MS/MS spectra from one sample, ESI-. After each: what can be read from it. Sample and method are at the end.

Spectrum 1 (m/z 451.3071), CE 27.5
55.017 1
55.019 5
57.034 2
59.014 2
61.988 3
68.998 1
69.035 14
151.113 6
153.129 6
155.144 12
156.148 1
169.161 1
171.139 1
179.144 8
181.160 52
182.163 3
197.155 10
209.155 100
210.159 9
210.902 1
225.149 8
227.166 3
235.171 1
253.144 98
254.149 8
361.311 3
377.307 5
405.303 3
Tentative composition C26H43O6-. (p = 0.59).
Assigned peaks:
- 55.019: C3H3O-
- 69.035: C4H5O-
- 151.113: C10H15O-
- 153.129: C10H17O-
- 155.144: C10H19O-
- 179.144: C12H19O-
- 181.160: C12H21O-
- 197.155: C12H21O2-
- 209.155: C13H21O2-
- 225.149: C13H21O3-
- 253.144: C14H21O4- loss of C12H22O2
- 377.307: C24H41O3- loss of C2H2O3

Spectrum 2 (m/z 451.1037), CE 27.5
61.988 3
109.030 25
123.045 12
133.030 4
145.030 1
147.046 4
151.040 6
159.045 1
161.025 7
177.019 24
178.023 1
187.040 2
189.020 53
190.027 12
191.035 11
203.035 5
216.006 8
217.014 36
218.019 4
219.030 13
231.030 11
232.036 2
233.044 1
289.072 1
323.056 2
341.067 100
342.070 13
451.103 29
Likely formula C24H20O9 ([M-H]-, ion C24H19O9-). Class: Flavonoids. (p = 1.00).
Assigned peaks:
- 109.030: C6H5O2-
- 123.045: C7H7O2-
- 151.040: C8H7O3-
- 161.025: C9H5O3-
- 177.019: C9H5O4-
- 190.027: C10H6O4-•
- 191.035: C10H7O4-
- 203.035: C11H7O4-
- 219.030: C11H7O5-
- 231.030: C12H7O5-
- 341.067: C18H13O7- loss of C6H6O2
- 451.103: C24H19O9- (precursor)
Ranked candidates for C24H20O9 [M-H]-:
- Cinchonain-Ib, O=C1CC(c2ccc(O)c(O)c2)c2c(cc(O)c3c2OC(c2ccc(O)c(O)c2)C(O)C3)O1 30%
- cinchonain Id, O=C1CC(c2ccc(O)c(O)c2)c2c(O)cc3c(c2O1)CC(O)C(c1ccc(O)c(O)c1)O3 21%
- O=C1CC(c2ccc(O)c(O)c2)c2c(cc3c(c2O)CC(O)C(c2ccc(O)c(O)c2)O3)O1 5%
- something else 44%

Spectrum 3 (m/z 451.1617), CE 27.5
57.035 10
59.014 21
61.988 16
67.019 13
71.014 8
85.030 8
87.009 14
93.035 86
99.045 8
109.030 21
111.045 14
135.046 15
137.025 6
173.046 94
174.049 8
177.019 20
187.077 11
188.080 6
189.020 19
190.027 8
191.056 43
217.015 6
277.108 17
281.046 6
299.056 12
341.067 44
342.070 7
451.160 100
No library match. Ranked ion formulas (unconfirmed): C23H23N4O6- (score 0.66, explains 100%). Under C23H23N4O6-: fragments: 299.056 C16H11O6-, 281.046 C16H9O5-, 277.108 C15H17O5-, 191.056 C7H11O6-, 187.077 C12H11O2-, 177.019 C9H5O4-, 173.046 C7H9O5-, 137.025 C7H5O3-, 135.046 C8H7O2-, 111.045 C6H7O2-, 109.030 C6H5O2-, 99.045 C5H7O2-, 93.035 C6H5O-, 87.009 C3H3O3-, 85.030 C4H5O2-, 71.014 C3H3O2-, 67.019 C4H3O-, 59.014 C2H3O2-, 57.035 C3H5O-.

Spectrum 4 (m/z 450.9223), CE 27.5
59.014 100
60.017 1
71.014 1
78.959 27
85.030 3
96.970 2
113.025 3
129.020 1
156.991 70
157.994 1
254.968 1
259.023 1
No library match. Ranked ion formulas (unconfirmed): C10H8ClO16S- (score 0.10, explains 90%). Small ions: 59.014 C2H3O2-.

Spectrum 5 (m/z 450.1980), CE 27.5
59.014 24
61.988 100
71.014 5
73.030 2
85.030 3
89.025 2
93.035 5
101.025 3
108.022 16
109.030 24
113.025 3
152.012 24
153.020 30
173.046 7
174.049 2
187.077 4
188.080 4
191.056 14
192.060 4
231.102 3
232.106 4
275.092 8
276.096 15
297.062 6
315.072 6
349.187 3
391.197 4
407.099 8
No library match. No confident formula. Small ions: 173.046 C7H9O5-, 109.030 C6H5O2-, 59.014 C2H3O2-.

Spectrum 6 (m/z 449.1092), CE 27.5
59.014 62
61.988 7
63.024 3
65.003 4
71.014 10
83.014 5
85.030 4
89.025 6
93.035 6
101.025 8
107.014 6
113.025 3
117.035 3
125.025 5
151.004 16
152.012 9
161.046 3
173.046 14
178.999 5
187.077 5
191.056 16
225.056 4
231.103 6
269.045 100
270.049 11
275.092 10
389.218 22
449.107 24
Tentatively O=C1c2c(O)cc(O)cc2OC(c2ccc(O)cc2)C1OC1OC(CO)C(O)C(O)C1O or a related isomer (C21H22O11, [M-H]-). (p = 0.50).
Assigned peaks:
- 59.014: C2H3O2-
- 71.014: C3H3O2-
- 83.014: C4H3O2-
- 85.030: C4H5O2-
- 89.025: C3H5O3-
- 93.035: C6H5O-
- 101.025: C4H5O3-
- 125.025: C6H5O3-
- 173.046: C7H9O5-
- 187.077: C12H11O2-
- 191.056: C7H11O6-
- 231.103: C14H15O3-
- 269.045: C15H9O5- loss of C6H12O6
- 275.092: C15H15O5- loss of C6H6O6
- 449.107: C21H21O11- (precursor)
Ranked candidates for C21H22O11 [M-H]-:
- O=C1c2c(O)cc(O)cc2OC(c2ccc(O)cc2)C1OC1OC(CO)C(O)C(O)C1O 15%
- something else 85%

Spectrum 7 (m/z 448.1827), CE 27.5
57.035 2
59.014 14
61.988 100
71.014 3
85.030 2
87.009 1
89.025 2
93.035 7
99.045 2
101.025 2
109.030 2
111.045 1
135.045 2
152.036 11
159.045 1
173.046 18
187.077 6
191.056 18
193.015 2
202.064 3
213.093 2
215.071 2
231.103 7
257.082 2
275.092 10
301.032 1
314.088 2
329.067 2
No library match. Ranked ion formulas (unconfirmed): C19H30NO11- (score 0.78, explains 91%). Under C19H30NO11-: fragments: 231.103 C14H15O3-, 191.056 C7H11O6-, 187.077 C12H11O2-, 173.046 C7H9O5-, 152.036 C7H6NO3-, 93.035 C6H5O-, 59.014 C2H3O2-.

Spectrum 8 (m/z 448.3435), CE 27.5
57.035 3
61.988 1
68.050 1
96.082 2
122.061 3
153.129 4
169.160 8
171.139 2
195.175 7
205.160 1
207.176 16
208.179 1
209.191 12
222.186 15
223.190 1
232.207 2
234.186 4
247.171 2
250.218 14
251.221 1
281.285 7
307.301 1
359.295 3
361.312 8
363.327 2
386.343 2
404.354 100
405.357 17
Tentative composition C27H46NO4-. (p = 0.82).
Assigned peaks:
- 153.129: C10H17O-
- 169.160: C11H21O-
- 195.175: C13H23O-
- 207.176: C14H23O-
- 209.191: C14H25O-
- 222.186: C14H24NO-
- 250.218: C16H28NO- loss of C11H18O3
- 281.285: C19H37O- loss of C8H9NO3
- 361.312: C24H41O2- loss of C3H5NO2
- 404.354: C26H46NO2- loss of CO2

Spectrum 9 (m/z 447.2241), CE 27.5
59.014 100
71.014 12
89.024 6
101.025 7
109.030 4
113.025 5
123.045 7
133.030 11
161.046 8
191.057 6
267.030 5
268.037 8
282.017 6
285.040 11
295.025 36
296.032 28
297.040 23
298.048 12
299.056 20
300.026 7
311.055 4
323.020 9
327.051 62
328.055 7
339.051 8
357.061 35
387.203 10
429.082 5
The ion is C21H35O10-.

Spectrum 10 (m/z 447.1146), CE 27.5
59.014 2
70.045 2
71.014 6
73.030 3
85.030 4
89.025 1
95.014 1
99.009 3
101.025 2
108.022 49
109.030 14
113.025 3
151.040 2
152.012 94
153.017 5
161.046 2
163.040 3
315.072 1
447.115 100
Tentatively O=C(O)c1cc(OC2OC(CO)C(O)C(O)C2OC2OCC(O)(CO)C2O)ccc1O or a related isomer (C18H24O13, [M-H]-). Class: Organooxygen compounds. (p = 0.64).
Assigned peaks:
- 71.014: C3H3O2-
- 108.022: C6H4O2-•
- 109.030: C6H5O2-
- 152.012: C7H4O4-•
- 447.115: C18H23O13- (precursor)
Ranked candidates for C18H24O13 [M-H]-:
- O=C(O)c1cc(OC2OC(CO)C(O)C(O)C2OC2OCC(O)(CO)C2O)ccc1O 64%
- something else 36%

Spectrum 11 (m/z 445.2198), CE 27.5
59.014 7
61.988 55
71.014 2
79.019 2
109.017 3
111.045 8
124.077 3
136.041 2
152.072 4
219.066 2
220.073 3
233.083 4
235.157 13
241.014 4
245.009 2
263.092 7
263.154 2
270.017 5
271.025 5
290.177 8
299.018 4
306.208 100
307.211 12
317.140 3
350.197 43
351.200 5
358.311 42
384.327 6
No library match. No confident formula. Small ions: 111.045 C6H7O2-, 59.014 C2H3O2-.

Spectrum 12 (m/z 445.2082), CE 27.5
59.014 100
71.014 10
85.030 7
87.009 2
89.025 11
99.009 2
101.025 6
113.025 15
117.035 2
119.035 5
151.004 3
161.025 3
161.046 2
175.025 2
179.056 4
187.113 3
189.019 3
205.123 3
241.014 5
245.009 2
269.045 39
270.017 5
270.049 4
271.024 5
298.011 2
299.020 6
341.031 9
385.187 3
Likely formula C21H34O10 ([M-H]-, ion C21H33O10-). (p = 0.79).
Assigned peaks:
- 59.014: C2H3O2-
- 71.014: C3H3O2-
- 85.030: C4H5O2-
- 89.025: C3H5O3-
- 101.025: C4H5O3-
- 113.025: C5H5O3-
- 119.035: C4H7O4-

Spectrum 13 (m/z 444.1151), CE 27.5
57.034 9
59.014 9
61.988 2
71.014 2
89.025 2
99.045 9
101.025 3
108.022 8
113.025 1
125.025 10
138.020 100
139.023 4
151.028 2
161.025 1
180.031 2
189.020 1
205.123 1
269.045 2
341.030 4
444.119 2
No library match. Ranked ion formulas (unconfirmed): C18H22NO12- (score 0.79, explains 95%). Top candidate: [M-H]- of C18H23NO12. Under C18H22NO12-: peaks explained: 341.030 C17H9O8-, 138.020 C6H4NO3-, 125.025 C6H5O3-, 99.045 C5H7O2-, 59.014 C2H3O2-, 57.034 C3H5O-.

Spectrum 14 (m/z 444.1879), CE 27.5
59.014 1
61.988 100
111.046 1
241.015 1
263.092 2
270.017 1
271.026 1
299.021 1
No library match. Ranked ion formulas (unconfirmed): C20H30NO10- (score 0.56, explains 82%).

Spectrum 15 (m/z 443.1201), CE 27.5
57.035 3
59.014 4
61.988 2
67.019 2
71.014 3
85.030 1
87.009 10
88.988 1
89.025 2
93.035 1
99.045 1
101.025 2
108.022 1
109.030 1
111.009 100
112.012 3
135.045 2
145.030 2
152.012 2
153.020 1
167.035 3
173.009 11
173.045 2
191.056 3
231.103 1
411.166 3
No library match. Ranked ion formulas (unconfirmed): C19H23O12- (score 0.26, explains 88%). Small ions: 111.009 C5H3O3-, 87.009 C3H3O3-.

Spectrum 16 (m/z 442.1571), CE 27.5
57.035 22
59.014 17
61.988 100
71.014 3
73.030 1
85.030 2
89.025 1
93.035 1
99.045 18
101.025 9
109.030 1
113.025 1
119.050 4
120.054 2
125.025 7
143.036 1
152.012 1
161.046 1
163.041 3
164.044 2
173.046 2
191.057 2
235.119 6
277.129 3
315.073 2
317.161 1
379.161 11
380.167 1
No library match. Ranked ion formulas (unconfirmed): C16H28NO13- (score 0.68, explains 95%). Under C16H28NO13-: fragments: 235.119 C10H19O6-, 125.025 C6H5O3-, 101.025 C4H5O3-, 99.045 C5H7O2-, 59.014 C2H3O2-, 57.035 C3H5O-.

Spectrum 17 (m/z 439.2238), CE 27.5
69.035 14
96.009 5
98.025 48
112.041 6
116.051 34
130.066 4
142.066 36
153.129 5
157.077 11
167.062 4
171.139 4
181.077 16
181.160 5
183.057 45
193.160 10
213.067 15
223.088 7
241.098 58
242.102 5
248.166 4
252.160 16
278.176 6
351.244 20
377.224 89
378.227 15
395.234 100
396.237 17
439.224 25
Likely formula C25H32N2O5 ([M-H]-, ion C25H31N2O5-). (p = 0.83).
Assigned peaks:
- 69.035: C4H5O-
- 96.009: C4H2NO2-
- 98.025: C4H4NO2-
- 112.041: C5H6NO2-
- 116.051: C8H6N-
- 142.066: C10H8N-
- 153.129: C10H17O-
- 157.077: C10H9N2-
- 181.077: C12H9N2-
- 181.160: C12H21O-
- 183.057: C11H7N2O-
- 193.160: C13H21O-
- 213.067: C12H9N2O2-
- 223.088: C14H11N2O-
- 241.098: C14H13N2O2- loss of C11H18O3
- 252.160: C14H22NO3- loss of C11H9NO2
- 278.176: C16H24NO3- loss of C9H7NO2
- 351.244: C23H31N2O- loss of C2O4
- 377.224: C24H29N2O2- loss of CH2O3
- 395.234: C24H31N2O3- loss of CO2
- 439.224: C25H31N2O5- (precursor)
Ranked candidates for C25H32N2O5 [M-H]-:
- Ifetroban, CCCCCNC(=O)c1coc(C2C3CCC(O3)C2Cc2ccccc2CCC(=O)O)n1 47%
- something else 53%

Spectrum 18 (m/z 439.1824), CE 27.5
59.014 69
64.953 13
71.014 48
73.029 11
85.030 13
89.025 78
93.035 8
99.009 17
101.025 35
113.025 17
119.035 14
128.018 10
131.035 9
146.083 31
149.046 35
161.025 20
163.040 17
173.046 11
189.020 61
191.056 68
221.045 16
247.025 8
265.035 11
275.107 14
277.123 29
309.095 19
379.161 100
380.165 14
Likely formula C16H28O10 ([M+CH3COO]-, ion C18H31O12-). (p = 0.82).
Assigned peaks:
- 59.014: C2H3O2-
- 71.014: C3H3O2-
- 73.029: C3H5O2-
- 85.030: C4H5O2-
- 89.025: C3H5O3-
- 93.035: C6H5O-
- 99.009: C4H3O3-
- 101.025: C4H5O3-
- 113.025: C5H5O3-
- 119.035: C4H7O4-
- 131.035: C5H7O4-
- 149.046: C5H9O5-
- 161.025: C9H5O3-
- 163.040: C9H7O3-
- 173.046: C7H9O5-
- 191.056: C7H11O6-
- 221.045: C11H9O5-
- 379.161: C16H27O10- loss of C2H4O2

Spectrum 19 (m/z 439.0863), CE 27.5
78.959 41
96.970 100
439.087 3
Tentative composition C12H24O15P-. (p = 0.67).
Assigned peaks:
- 78.959: O3P-
- 96.970: H2O4P-
- 439.087: C12H24O15P- (precursor)

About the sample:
Source given for the study: Houttuynia cordata
Acquired on: Q Exactive
Project: Reference metabolome of Houttuynia cordata, several tissues, redundant spectra removed
